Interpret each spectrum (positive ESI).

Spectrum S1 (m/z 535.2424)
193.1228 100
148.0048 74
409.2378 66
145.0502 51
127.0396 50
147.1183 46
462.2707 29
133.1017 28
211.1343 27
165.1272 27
Ion formula C24H39O13+; adduct and structure open. This scan alone may not settle the call. Confidence 0.96. RT 254 s.
Peak formulas, by exact mass: 127.0396 C6H7O3+; 133.1017 C10H13+; 145.0502 C6H9O4+; 147.1183 C11H15+; 165.1272 C11H17O+; 193.1228 C12H17O2+; 211.1343 C12H19O3+

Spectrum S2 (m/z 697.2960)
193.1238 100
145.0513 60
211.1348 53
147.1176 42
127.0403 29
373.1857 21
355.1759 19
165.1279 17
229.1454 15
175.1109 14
Ion formula probably C30H49O18+. Confidence 0.50. RT 258 s.
Peak formulas, by exact mass: 127.0403 C6H7O3+; 145.0513 C6H9O4+; 147.1176 C11H15+; 165.1279 C11H17O+; 175.1109 C12H15O+; 193.1238 C12H17O2+; 211.1348 C12H19O3+; 229.1454 C12H21O4+; 355.1759 C18H27O7+; 373.1857 C18H29O8+

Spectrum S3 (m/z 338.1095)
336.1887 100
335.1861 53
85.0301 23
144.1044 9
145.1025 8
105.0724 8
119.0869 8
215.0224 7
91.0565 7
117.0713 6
Ion formula probably C18H18NaO5+. The selected precursor is its M+1 isotope peak. RT 260 s.

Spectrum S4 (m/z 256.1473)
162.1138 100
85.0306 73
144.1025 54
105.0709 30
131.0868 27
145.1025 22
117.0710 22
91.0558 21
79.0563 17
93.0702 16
Small ions: 79.0563 C6H7+. RT 263 s.

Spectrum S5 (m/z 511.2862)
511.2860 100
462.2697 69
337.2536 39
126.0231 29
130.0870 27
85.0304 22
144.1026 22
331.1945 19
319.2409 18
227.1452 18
Small ions: 85.0304 C4H5O2+. Tentative formulas, best first: C26H43N2O6S+ (score 0.15, explains 100%). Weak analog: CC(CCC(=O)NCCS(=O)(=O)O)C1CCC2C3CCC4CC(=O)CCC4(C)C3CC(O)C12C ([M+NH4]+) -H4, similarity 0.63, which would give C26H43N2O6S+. RT 265 s.

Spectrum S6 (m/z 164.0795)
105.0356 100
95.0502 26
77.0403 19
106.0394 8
Ion formula C10H11O2+; adduct and structure open. The selected precursor is its M+1 isotope peak. Confidence 0.97. RT 266 s.

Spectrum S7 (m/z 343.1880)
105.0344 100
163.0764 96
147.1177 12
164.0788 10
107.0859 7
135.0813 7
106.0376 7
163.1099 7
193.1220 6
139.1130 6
Tentative formulas, best first: C16H27N2O6+ (score 0.19, explains 93%). RT 267 s.

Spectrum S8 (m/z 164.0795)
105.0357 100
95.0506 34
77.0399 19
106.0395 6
Ion formula C10H11O2+; adduct and structure open. The selected precursor is its M+1 isotope peak. Confidence 0.97. RT 268 s.

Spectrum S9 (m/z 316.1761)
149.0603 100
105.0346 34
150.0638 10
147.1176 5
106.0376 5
[M+NH4]+ of C15H22O6, probably 2-[2-[2-(2-hydroxyethoxy)ethoxy]ethoxy]ethyl benzoate, O=C(OCCOCCOCCOCCO)c1ccccc1. Class: Benzene and substituted derivatives. Confidence 0.76. RT 269 s.
Candidates for C15H22O6 [M+NH4]+, with the chance of each: 0.76 2-[2-[2-(2-hydroxyethoxy)ethoxy]ethoxy]ethyl benzoate, O=C(OCCOCCOCCOCCO)c1ccccc1; 0.24 something else
Peak formulas, by exact mass: 105.0346 C7H5O+ benzoyl; 147.1176 C11H15+; 149.0603 C9H9O2+

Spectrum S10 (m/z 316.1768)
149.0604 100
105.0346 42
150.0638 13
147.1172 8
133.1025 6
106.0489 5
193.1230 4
[M+NH4]+ of C15H22O6, probably 2-[2-[2-(2-hydroxyethoxy)ethoxy]ethoxy]ethyl benzoate, O=C(OCCOCCOCCOCCO)c1ccccc1. Class: Benzene and substituted derivatives. Confidence 0.77. RT 271 s.
Candidates for C15H22O6 [M+NH4]+, with the chance of each: 0.77 2-[2-[2-(2-hydroxyethoxy)ethoxy]ethoxy]ethyl benzoate, O=C(OCCOCCOCCOCCO)c1ccccc1; 0.23 something else
Peak formulas, by exact mass: 105.0346 C7H5O+ benzoyl; 133.1025 C10H13+; 147.1172 C11H15+; 149.0604 C9H9O2+; 193.1230 C12H17O2+

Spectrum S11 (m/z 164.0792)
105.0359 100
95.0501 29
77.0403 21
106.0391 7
Ion formula C10H11O2+; adduct and structure open. The selected precursor is its M+1 isotope peak. RT 274 s.

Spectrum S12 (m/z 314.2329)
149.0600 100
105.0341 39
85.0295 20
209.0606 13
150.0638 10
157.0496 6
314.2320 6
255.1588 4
Ion formula C17H32NO4+; adduct and structure open. This scan alone may not settle the call. Confidence 0.90. RT 276 s.
Peak formulas, by exact mass: 85.0295 C4H5O2+; 105.0341 C7H5O+; 149.0600 C9H9O2+; 157.0496 C7H9O4+; 255.1588 C14H23O4+; 314.2320 precursor

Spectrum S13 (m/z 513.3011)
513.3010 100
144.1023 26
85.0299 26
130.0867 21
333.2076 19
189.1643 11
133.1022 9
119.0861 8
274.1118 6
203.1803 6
Ion formula probably C26H45N2O6S+. Confidence 0.56. RT 279 s.
Candidates for C26H44N2O6S [M+H]+, with the chance of each: 0.15 CCCCCCCC=CC=CC=CC(CC(=O)OC(CC(=O)[O-])C[N+](C)(C)C)SCC(N)C(=O)O (in silico); 0.85 something else
Peak formulas, by exact mass: 85.0299 C4H5O2+; 119.0861 C9H11+; 130.0867 C6H12NO2+; 133.1022 C10H13+; 144.1023 C7H14NO2+; 189.1643 C14H21+; 203.1803 C15H23+; 274.1118 C12H20NO4S+; 513.3010 precursor

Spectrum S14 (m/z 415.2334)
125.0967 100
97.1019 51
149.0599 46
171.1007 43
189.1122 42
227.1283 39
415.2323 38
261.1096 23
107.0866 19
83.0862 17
Ion formula probably C21H35O8+. Confidence 0.67. RT 289 s.
Peak formulas, by exact mass: 83.0862 C6H11+; 97.1019 C7H13+; 107.0866 C8H11+; 125.0967 C8H13O+; 149.0599 C9H9O2+; 171.1007 C9H15O3+; 189.1122 C9H17O4+; 227.1283 C12H19O4+; 415.2323 precursor

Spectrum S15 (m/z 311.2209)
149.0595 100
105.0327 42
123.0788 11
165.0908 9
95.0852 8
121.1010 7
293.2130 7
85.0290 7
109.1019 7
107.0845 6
Ion formula probably C18H31O4+. Confidence 0.82. RT 299 s.
Peak formulas, by exact mass: 85.0290 C4H5O2+; 95.0852 C7H11+; 105.0327 C7H5O+; 107.0845 C8H11+; 109.1019 C8H13+; 121.1010 C9H13+; 149.0595 C9H9O2+; 165.0908 C10H13O2+; 293.2130 C18H29O3+

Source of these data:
Sample origin: Homo sapiens
Mass spectrometer: maXis
Preparation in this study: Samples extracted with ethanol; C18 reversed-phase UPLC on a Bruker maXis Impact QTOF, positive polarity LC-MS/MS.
Clinical group: healthy late preterm infant
Material: feces
Method: C18 RP-UPLC maXis Impact positive mode
